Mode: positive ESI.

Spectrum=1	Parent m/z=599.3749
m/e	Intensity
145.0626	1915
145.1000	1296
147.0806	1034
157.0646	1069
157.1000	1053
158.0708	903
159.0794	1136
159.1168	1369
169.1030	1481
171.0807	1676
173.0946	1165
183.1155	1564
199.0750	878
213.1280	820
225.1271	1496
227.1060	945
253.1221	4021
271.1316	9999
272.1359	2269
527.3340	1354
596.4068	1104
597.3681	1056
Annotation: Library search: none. Formula: undetermined. Low-mass fragments fit 159.1168 C12H15+. It comes off at 311 s.

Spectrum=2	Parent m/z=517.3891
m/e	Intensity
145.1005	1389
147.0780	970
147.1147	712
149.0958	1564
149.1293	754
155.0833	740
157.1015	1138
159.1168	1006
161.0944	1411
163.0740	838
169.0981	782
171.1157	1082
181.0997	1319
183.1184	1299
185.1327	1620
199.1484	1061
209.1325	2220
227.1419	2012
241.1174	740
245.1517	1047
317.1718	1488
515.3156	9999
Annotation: Ion formula probably C32H53O5+. It comes off at 314 s.

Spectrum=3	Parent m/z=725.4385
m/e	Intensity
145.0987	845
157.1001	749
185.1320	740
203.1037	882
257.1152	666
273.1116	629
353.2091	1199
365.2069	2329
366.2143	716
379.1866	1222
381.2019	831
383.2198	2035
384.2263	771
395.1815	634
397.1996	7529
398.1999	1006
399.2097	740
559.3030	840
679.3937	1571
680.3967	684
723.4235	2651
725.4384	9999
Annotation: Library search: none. Formula: undetermined. Neutral losses: C2H6O to 679.3937. It comes off at 317 s.

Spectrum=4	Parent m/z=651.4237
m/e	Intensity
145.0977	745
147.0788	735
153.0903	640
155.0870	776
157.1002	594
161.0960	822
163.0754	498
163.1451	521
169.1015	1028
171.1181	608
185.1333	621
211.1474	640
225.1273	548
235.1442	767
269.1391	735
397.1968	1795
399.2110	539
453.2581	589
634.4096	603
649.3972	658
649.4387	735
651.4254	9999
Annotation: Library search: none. Formula: undetermined. It comes off at 319 s.

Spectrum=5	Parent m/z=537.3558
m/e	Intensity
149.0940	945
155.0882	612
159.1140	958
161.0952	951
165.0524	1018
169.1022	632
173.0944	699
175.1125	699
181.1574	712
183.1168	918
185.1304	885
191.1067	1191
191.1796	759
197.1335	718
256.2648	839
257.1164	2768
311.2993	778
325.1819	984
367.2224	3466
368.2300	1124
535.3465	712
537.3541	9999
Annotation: Ion formula probably C32H50NaO5+. It comes off at 320 s.
Fragment ions: 161.0952 C11H13O+; 165.0524 C7H10NaO3+; 173.0944 C12H13O+; 181.1574 C12H21O+; 183.1168 C14H15+; 191.1067 C12H15O2+; 257.1164 C16H17O3+; 367.2224 C22H32NaO3+; 368.2300 C22H33NaO3+•; 537.3541 C32H50NaO5+ precursor

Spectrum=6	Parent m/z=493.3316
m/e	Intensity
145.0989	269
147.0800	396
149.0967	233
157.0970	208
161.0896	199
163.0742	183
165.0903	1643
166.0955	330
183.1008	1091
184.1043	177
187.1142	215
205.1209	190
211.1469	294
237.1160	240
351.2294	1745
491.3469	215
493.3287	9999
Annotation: Ion formula probably C32H45O4+. It comes off at 325 s.
Fragment ions: 147.0800 C10H11O+; 163.0742 C10H11O2+; 165.0903 C10H13O2+; 183.1008 C10H15O3+; 205.1209 C13H17O2+; 211.1469 C16H19+; 351.2294 C24H31O2+; 493.3287 C32H45O4+ precursor

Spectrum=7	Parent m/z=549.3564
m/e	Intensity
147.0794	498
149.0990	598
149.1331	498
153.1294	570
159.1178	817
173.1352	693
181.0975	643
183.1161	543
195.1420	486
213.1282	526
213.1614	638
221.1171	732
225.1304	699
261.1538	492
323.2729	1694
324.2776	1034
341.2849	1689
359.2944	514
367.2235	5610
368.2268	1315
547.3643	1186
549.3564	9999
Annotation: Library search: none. Formula: undetermined. It comes off at 330 s.

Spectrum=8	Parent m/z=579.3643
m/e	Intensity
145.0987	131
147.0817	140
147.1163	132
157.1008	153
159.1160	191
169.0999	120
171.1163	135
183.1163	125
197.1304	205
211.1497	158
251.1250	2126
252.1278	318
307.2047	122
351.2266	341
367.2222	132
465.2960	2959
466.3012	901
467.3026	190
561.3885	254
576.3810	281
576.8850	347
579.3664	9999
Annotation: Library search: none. Formula: undetermined. Low-mass fragments fit 159.1160 C12H15+. It comes off at 331 s.

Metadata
Instrument: maXis
Sample: method: LC-MS/MS, maXis Q-ToF, positive mode; material: synthetic acyl ester mixture with fatty acid C22:6; run type: standard
Study: Synthetic mixtures of acyl esters
Tags: acyl esters, lipid
